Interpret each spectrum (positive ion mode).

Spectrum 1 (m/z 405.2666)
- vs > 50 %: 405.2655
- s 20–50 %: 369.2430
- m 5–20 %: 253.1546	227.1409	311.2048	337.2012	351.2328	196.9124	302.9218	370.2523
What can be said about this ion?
Tentative composition C24H37O5+. A better scan would help confirm this. RT = 4.1 min

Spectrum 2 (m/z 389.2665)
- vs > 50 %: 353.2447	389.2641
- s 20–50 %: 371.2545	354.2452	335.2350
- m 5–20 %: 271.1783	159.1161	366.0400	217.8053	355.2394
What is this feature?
Mass differences fit H2O to 371.2545, 2 H2O to 353.2447, 3 H2O to 335.2350. RT = 4.2 min

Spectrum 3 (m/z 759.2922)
- vs > 50 %: 583.2649	584.2608	759.2852 [C39H43N4O12+ (precursor)]	297.1224 [C17H17N2O3+]
- m 5–20 %: 433.9883	339.1344 [C19H19N2O4+]	451.2135	330.8452	585.2660	669.4348
Annotation?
C39H43N4O12+; most likely C39H42N4O12 as [M+H]+. No structure assigned. A better scan would help confirm this. RT = 4.3 min

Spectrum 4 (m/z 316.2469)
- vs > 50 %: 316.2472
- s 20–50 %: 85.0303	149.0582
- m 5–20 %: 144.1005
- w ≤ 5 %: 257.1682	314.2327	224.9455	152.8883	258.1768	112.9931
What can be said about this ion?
The ion is C17H34NO4+. A better scan would help confirm this. RT = 4.3 min

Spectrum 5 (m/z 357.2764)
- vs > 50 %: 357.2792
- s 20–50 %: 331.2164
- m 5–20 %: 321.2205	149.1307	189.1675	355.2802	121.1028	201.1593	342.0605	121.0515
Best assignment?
Tentative composition C24H37O2+. A better scan would help confirm this. RT = 4.4 min

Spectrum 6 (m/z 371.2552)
- vs > 50 %: 353.2453 [C24H33O2+]
- s 20–50 %: 371.2534 [C24H35O3+ (precursor)]	354.2491
- m 5–20 %: 225.1619 [C17H21+]	145.0995	211.1471 [C16H19+]	360.0048	247.1680 [C16H23O2+]	195.1352	348.9983
What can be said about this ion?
The ion is C24H35O3+. A better scan would help confirm this. RT = 4.4 min

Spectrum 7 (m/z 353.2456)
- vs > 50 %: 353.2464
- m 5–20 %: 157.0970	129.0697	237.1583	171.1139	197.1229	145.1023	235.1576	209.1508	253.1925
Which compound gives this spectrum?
Tentative composition C24H33O2+. A better scan would help confirm this. RT = 4.5 min

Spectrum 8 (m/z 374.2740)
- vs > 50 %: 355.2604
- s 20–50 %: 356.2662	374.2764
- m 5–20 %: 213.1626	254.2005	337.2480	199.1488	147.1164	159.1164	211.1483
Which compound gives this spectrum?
By mass alone: 159.1164 C12H15+, 147.1164 C11H15+. RT = 4.5 min

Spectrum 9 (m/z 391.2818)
- vs > 50 %: 355.2640 [C24H35O2+]
- s 20–50 %: 373.2702 [C24H37O3+]	356.2658
- m 5–20 %: 213.1653	147.1164 [C11H15+]	121.1048	374.2798	173.1269	241.1899	161.1270
Best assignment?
The ion is C24H39O4+. A better scan would help confirm this. RT = 4.5 min

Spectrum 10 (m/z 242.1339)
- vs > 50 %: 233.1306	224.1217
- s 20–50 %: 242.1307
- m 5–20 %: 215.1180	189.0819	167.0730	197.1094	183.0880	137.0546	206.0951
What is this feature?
Mass differences fit H2O to 224.1217. RT = 4.6 min

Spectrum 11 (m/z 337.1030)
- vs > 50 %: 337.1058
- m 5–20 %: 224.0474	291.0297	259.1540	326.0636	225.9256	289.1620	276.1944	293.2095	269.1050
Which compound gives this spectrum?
The ion is C18H18NaO5+. This ion alone may not settle the call. RT = 4.7 min

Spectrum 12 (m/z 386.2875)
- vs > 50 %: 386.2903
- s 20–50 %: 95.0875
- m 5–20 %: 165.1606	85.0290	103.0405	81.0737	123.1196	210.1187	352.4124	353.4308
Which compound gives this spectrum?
Tentative composition C21H40NO5+. A better scan would help confirm this. RT = 4.7 min

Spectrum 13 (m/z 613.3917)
- vs > 50 %: 383.3316 [C27H43O+]	365.3159
- s 20–50 %: 401.3455	384.3330
- m 5–20 %: 559.3636 [C33H51O7+]	141.0174 [C6H5O4+]	577.3812	402.3461	161.1307	243.2107 [C18H27+]
What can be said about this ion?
The ion is C33H57O10+. A better scan would help confirm this. RT = 4.8 min.
Possible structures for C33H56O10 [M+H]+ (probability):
  cholestane-3,7,12,25-tetrol-3-glucuronide, CC(CCCC(C)(C)O)C1CCC2C3C(O)CC4CC(OC5OC(C(=O)O)C(O)C(O)C5O)CCC4(C)C3CC(O)C12C 0.19
  CC(C)CC(CC(C)C1CCC2C3C(O)CC4CC(O)CCC4(C)C3CC(O)C12C)OC1OC(C(=O)O)C(O)C(O)C1O 0.04
  other 0.77

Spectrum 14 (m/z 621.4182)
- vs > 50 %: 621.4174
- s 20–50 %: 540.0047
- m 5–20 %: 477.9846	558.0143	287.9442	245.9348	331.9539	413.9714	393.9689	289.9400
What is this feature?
The ion is C30H62NaO11+. This ion alone may not settle the call. Some main peaks are unassigned, so the spectrum may be mixed. RT = 4.9 min

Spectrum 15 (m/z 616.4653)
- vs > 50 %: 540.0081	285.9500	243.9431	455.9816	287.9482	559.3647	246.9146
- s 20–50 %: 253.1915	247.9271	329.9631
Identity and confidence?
Tentative composition C30H66NO11+. A better scan would help confirm this. Some main peaks are unassigned, so the spectrum may be mixed. RT = 4.9 min

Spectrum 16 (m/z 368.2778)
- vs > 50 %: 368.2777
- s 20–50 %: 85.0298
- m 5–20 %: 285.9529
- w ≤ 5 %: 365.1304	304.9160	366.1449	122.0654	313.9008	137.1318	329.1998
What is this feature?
The ion is C21H38NO4+. A better scan would help confirm this. RT = 4.9 min

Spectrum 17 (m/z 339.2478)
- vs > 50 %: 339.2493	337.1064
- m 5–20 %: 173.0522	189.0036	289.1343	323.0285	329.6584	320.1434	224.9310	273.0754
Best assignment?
Tentative composition C18H36NaO4+. A better scan would help confirm this. RT = 4.9 min

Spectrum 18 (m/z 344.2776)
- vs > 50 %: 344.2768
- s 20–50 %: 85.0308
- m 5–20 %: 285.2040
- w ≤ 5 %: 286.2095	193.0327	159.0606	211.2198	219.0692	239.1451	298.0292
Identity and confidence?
The ion is C19H38NO4+. A better scan would help confirm this. RT = 5.0 min

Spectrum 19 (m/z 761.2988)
- vs > 50 %: 299.1362	475.1686
- s 20–50 %: 476.1809	761.2941 [C39H45N4O12+ (precursor)]
- m 5–20 %: 300.1410	299.0978	240.1186 [C7H18N3O6+]	533.0845 [C26H17N2O11+]	585.2741	603.7560
Annotation?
C39H45N4O12+; most likely C39H44N4O12 as [M+H]+. No structure assigned. A better scan would help confirm this. RT = 5.0 min.
Possible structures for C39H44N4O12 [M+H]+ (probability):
  Bilirubin glucuronide, C=CC1=C(C)C(=Cc2[nH]c(Cc3[nH]c(C=C4NC(=O)C(C)=C4C=C)c(C)c3CCC(=O)O)c(CCC(=O)OC3OC(C(=O)O)C(O)C(O)C3O)c2C)NC1=O 0.25
  mono(glucosyluronic acid)bilirubin, C=CC1=C(C)C(=Cc2[nH]c(Cc3[nH]c(C=C4NC(=O)C(C)=C4C=C)c(C)c3CCC(=O)OC3OC(C(=O)O)C(O)C(O)C3O)c(CCC(=O)O)c2C)NC1=O 0.11
  C=CC1=C(C)C(=Cc2[nH]c(Cc3[nH]c(C=C4NC(=O)C(C)=C4C=C)c(C)c3CCC(=O)O)c(CCC(=O)OC3C(O)OC(C(=O)O)C(O)C3O)c2C)NC1=O 0.05
  C=CC1=C(C)C(=Cc2[nH]c(Cc3[nH]c(C=C4NC(=O)C(C)=C4C=C)c(C)c3CCC(=O)OC3C(O)C(O)OC(C(=O)O)C3O)c(CCC(=O)O)c2C)NC1=O 0.03
  C=CC1=C(C)C(=CC2=NC(Cc3[nH]c(C=C4NC(=O)C(C)=C4C=C)c(C)c3CCC(=O)OC3OC(C(=O)O)C(O)C(O)C3O)C(CCC(=O)O)=C2C)NC1=O 0.03
  other 0.53

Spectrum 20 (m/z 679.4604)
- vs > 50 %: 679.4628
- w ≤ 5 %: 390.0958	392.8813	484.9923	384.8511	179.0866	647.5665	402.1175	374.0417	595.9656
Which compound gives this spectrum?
Tentative composition C33H68NaO12+. This ion alone may not settle the call. RT = 5.1 min

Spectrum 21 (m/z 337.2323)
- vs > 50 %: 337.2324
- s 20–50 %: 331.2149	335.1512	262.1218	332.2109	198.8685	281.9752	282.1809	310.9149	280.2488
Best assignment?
Tentative composition C18H34NaO4+. This ion alone may not settle the call. RT = 5.1 min

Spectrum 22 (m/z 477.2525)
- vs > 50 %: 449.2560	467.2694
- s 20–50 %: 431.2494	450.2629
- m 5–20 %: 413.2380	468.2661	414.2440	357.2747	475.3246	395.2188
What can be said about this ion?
Mass differences fit CO to 449.2560, CH2O2 + H2O to 413.2380. RT = 5.2 min

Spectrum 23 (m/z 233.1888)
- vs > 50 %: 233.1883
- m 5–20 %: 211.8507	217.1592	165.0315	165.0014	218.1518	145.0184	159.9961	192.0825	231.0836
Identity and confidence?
Tentative composition C16H25O+. A better scan would help confirm this. RT = 5.3 min

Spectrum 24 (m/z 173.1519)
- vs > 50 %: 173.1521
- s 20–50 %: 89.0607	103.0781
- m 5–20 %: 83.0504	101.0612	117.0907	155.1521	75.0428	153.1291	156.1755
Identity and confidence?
By mass alone: 75.0428 C3H7O2+. RT = 5.3 min

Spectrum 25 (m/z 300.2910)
- vs > 50 %: 282.2777 [C18H36NO+]
- m 5–20 %: 283.2760	265.2716	252.2721	124.1113 [C8H14N+]	283.2419
- w ≤ 5 %: 232.9602	272.9983	170.9993	211.1942
What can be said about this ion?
C18H38NO2+; most likely C18H37NO2 as [M+H]+. No structure assigned. RT = 5.5 min

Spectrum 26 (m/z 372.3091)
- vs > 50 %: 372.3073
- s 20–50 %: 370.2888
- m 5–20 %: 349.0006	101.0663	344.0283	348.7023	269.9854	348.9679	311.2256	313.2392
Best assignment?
The ion is C21H42NO4+. A better scan would help confirm this. RT = 5.5 min

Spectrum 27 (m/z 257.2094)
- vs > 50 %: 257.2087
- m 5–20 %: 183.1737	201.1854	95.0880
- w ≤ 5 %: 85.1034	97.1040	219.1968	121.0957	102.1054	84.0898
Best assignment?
Tentative composition C15H29O3+. A better scan would help confirm this. RT = 5.6 min

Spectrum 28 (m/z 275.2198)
- vs > 50 %: 183.1734 [C12H23O+]	257.2096 [C15H29O3+]
- s 20–50 %: 184.1768	95.0874
- m 5–20 %: 109.1030	258.2130	201.1838 [C12H25O2+]	123.1168 [C9H15+]	85.1034	99.1167 [C7H15+]
What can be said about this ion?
Probably MG 12:0, C15H30O4, as [M+H]+. A better scan would help confirm this. RT = 5.6 min

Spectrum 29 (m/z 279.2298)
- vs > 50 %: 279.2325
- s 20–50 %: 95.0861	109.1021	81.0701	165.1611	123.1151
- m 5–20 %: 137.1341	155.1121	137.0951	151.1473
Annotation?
The ion is C18H31O2+. A better scan would help confirm this. RT = 5.6 min

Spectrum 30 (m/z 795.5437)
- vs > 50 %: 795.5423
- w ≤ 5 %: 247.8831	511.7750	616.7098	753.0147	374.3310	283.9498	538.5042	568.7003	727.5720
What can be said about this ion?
Tentative composition C39H80NaO14+. This ion alone may not settle the call. RT = 5.7 min

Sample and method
Sample origin: Homo sapiens
Instrument: impact
Material: feces
Extract: ethanol-water (9:1)
Clinical group: healthy
Method: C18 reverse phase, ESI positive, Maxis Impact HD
Time: day 2
Data set: Malawi Legume Study
Keywords: Stool, metabolomics
